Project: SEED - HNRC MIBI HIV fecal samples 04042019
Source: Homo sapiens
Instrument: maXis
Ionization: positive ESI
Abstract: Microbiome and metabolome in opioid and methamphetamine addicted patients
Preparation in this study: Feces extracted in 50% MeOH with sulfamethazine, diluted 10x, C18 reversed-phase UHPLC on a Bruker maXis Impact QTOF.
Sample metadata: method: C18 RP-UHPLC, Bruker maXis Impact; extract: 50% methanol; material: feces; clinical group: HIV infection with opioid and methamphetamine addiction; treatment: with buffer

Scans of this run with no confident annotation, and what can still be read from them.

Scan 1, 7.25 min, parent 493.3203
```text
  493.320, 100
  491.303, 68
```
Tentative formulas, best first: C25H49O7S+ 0.23. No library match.

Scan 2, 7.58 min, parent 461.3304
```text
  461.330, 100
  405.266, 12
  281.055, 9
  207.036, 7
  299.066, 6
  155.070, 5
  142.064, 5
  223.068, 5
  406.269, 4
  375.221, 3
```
Precursor loses C4H8 to 405.266. No confident formula. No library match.

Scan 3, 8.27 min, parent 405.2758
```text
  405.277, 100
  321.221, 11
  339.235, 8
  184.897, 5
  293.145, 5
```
C23H37N2O4+; most likely C23H36N2O4 as [M+H]+. No structure assigned.

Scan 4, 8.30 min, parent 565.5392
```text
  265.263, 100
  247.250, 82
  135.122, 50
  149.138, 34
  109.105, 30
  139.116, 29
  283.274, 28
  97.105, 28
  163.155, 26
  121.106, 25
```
Low-mass fragments fit 163.155 C6H19N4O+. No confident formula. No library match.

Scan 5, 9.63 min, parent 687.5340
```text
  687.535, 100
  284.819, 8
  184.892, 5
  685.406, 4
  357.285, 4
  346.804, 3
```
Likely inorganic or metal-containing ion. Confidence 0.65.
